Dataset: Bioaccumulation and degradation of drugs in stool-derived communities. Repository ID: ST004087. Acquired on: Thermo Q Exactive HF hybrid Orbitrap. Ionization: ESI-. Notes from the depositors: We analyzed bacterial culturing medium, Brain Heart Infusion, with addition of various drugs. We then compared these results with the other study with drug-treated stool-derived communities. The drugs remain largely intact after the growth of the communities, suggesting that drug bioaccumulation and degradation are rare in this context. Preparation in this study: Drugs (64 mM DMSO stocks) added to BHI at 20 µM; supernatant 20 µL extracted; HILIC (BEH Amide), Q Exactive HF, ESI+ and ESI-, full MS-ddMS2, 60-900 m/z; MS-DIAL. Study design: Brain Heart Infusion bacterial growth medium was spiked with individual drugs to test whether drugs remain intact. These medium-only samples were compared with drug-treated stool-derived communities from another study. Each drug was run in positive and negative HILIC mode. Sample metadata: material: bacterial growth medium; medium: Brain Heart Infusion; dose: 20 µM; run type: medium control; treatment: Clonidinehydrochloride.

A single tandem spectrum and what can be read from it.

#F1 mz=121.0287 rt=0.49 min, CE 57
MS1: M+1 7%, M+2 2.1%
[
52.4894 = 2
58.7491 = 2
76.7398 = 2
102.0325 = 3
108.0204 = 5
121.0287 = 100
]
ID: Composition C7H5O2-; not identified further. This scan alone may not settle the call.
